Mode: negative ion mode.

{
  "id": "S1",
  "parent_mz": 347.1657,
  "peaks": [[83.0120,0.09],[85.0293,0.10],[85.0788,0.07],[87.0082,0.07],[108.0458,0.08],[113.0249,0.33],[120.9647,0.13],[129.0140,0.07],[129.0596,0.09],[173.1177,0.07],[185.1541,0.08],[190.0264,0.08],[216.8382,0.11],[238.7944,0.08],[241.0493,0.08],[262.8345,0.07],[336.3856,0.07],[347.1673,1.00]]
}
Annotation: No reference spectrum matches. No confident formula. Elutes at 5.9 min. CE 15.

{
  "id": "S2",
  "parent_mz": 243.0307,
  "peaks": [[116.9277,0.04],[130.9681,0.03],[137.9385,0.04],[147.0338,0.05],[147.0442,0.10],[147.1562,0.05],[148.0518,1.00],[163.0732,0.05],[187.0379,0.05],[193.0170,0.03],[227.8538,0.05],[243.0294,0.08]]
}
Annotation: Best ion formula, uncertain: C13H7O5-. Possibly formed in the source. Much of the strong signal is not assigned to this ion. Elutes at 5.7 min. CE 15.

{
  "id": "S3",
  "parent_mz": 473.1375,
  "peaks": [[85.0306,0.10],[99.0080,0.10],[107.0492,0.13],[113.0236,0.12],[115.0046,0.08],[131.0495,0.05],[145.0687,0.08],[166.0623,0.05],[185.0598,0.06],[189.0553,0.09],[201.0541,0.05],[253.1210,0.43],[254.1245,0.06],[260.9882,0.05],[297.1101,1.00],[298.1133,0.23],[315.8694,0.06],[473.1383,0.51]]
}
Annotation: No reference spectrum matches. Formula candidates: C23H25N2O7S-, score 0.08. Elutes at 5.6 min. CE 15.

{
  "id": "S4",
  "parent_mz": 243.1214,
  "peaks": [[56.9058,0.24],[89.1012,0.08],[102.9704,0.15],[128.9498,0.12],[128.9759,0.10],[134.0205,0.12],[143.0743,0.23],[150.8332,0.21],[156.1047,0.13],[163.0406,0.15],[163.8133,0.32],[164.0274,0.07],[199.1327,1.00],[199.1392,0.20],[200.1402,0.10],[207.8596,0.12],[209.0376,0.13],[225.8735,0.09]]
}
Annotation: Ion formula C12H19O5-; adduct and structure open. A better scan would help confirm this. Much of the strong signal is not assigned to this ion. Elutes at 5.3 min. CE 15.

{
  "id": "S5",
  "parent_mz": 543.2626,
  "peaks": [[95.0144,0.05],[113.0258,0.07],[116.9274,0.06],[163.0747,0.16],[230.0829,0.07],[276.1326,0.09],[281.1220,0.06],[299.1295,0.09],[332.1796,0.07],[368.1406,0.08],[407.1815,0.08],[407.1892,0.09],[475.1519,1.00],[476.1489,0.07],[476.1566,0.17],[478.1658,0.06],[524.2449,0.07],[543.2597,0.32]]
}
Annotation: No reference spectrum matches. No confident formula. Elutes at 6.1 min. CE 15.

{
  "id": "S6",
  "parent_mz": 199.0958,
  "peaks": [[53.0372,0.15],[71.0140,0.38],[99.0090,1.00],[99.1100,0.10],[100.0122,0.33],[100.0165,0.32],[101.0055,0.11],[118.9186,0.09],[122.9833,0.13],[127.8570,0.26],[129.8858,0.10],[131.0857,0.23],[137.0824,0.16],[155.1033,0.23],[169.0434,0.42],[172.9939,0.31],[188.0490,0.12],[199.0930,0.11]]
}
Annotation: Best ion formula, uncertain: C10H15O4-. A better scan would help confirm this. Elutes at 6.0 min. CE 15.

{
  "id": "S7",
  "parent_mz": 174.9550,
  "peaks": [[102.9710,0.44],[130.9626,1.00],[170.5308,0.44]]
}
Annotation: Ion formula CH5O6P2-; adduct and structure open. A better scan would help confirm this. Elutes at 5.4 min. CE 15.

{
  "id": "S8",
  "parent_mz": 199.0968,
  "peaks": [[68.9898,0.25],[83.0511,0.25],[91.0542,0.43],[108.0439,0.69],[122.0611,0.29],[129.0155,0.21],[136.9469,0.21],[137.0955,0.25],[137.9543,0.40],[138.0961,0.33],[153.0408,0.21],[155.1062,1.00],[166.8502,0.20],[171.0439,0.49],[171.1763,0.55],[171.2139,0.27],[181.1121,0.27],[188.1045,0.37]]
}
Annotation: Best ion formula, uncertain: C10H15O4-. Much of the strong signal is not assigned to this ion. Elutes at 5.5 min. CE 15.

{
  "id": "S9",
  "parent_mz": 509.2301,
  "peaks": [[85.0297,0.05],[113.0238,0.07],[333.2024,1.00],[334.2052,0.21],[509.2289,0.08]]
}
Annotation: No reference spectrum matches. Formula candidates: C28H33N2O7-, score 0.11. Elutes at 5.4 min. CE 15.

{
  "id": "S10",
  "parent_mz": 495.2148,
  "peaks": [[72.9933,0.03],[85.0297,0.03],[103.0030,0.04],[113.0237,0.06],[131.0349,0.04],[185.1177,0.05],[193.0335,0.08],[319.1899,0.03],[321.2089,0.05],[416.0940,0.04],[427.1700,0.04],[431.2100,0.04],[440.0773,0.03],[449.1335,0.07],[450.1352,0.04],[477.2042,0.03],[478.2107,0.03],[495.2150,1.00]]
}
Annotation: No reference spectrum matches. No confident formula. Mass differences fit H2O to 477.2042. Elutes at 6.1 min. CE 15.

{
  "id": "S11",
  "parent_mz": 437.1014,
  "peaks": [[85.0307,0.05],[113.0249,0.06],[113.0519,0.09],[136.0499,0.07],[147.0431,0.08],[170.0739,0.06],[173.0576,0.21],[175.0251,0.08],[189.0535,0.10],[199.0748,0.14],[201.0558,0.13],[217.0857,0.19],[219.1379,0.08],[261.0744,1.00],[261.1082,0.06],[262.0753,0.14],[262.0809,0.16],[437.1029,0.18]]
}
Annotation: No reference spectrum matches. No confident formula. Elutes at 5.4 min. CE 15.

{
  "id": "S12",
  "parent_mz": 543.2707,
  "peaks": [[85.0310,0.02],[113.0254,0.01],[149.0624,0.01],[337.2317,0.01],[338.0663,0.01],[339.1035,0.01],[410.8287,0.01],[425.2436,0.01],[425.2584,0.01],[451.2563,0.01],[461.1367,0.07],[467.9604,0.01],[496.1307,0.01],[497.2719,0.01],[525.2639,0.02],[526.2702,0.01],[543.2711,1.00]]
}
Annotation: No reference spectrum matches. No confident formula. Mass differences fit H2O to 525.2639. Elutes at 5.6 min. CE 15.

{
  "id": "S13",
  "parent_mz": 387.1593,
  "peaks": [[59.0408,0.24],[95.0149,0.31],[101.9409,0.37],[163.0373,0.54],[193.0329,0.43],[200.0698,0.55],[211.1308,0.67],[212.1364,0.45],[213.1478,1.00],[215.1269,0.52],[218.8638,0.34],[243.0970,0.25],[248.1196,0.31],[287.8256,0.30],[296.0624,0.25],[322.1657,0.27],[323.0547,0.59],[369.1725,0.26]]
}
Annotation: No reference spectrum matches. No confident formula. Elutes at 5.8 min. CE 15.

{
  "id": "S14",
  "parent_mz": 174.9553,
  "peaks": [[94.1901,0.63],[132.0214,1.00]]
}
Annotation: Best ion formula, uncertain: CH5O6P2-. A better scan would help confirm this. Much of the strong signal is not assigned to this ion. Elutes at 5.5 min. CE 15.

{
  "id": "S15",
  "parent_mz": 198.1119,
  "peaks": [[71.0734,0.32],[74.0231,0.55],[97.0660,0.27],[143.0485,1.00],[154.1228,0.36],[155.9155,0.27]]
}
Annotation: Best ion formula, uncertain: C10H16NO3-. A better scan would help confirm this. Much of the strong signal is not assigned to this ion. Elutes at 5.9 min. CE 15.

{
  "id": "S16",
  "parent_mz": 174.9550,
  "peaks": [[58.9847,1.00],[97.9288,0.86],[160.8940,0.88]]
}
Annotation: Best ion formula, uncertain: CH5O6P2-. A better scan would help confirm this. Much of the strong signal is not assigned to this ion. The spectrum may be mixed. Elutes at 5.7 min. CE 15.

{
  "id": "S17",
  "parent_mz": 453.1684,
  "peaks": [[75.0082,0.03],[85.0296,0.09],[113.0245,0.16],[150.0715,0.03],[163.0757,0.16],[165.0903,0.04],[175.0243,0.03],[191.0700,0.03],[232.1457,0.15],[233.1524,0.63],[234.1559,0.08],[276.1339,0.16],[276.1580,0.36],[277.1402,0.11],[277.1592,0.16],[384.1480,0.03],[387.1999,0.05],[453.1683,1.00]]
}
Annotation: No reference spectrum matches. No confident formula. Elutes at 6.1 min. CE 15.

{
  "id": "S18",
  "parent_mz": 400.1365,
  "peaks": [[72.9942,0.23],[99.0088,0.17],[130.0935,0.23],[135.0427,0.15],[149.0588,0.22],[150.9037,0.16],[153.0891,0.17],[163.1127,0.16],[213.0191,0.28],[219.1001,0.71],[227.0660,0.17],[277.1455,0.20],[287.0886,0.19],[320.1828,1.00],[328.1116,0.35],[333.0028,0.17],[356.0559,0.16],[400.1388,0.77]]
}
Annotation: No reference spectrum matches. No confident formula. Elutes at 5.8 min. CE 15.

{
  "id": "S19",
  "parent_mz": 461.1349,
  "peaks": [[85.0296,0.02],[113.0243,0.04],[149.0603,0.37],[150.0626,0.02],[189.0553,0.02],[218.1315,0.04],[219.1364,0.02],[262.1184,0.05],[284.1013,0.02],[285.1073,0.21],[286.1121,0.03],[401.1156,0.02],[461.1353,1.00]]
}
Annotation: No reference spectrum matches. No confident formula. Elutes at 5.6 min. CE 15.

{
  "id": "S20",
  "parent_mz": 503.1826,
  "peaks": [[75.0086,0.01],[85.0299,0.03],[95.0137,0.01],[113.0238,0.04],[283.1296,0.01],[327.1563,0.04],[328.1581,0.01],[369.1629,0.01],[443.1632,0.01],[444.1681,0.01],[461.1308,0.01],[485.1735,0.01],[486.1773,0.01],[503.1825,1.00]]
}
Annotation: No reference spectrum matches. Formula candidates: C28H27N2O7-, score 0.41. Mass differences fit H2O to 485.1735, C2H4O2 to 443.1632. Elutes at 6.1 min. CE 15.

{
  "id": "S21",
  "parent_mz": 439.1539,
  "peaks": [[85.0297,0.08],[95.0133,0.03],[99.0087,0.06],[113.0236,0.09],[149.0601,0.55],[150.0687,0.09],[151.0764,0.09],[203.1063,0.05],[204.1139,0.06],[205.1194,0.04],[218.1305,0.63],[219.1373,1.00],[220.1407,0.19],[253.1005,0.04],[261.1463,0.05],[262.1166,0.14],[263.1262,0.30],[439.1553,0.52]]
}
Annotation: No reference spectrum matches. No confident formula. Elutes at 5.6 min. CE 15.

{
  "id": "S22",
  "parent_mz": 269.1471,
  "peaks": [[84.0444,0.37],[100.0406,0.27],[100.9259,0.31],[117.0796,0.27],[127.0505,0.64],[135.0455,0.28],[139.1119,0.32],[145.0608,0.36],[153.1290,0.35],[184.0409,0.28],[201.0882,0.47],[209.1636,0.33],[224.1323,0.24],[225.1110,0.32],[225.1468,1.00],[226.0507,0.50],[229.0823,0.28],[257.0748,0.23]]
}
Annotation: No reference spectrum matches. No confident formula. Elutes at 5.9 min. CE 15.

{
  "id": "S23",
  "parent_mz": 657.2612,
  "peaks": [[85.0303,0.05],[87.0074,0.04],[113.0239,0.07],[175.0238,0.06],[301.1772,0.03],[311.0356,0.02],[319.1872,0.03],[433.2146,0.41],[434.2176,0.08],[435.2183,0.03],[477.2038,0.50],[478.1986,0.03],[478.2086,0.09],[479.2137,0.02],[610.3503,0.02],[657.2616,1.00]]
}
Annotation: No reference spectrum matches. Formula candidates: C40H37N2O7-, score 0.09. Elutes at 5.8 min. CE 15.

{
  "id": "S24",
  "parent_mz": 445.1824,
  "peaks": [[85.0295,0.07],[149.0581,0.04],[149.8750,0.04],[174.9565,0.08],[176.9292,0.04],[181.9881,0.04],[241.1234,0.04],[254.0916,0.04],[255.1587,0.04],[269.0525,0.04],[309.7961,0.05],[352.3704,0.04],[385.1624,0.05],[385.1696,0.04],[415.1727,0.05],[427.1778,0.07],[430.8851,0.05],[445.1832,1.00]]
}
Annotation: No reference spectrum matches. No confident formula. Mass differences fit CH2O to 415.1727, C2H4O2 to 385.1624. Elutes at 5.6 min. CE 15.

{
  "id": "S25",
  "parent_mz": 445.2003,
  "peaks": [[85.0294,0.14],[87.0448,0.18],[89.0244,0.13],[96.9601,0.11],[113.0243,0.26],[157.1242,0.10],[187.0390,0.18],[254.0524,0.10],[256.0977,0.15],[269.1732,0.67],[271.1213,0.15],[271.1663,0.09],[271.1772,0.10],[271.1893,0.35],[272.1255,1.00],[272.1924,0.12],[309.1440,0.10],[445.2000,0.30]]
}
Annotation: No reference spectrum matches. No confident formula. Elutes at 6.1 min. CE 15.

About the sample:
MS platform: Waters SYNAPT G2-S
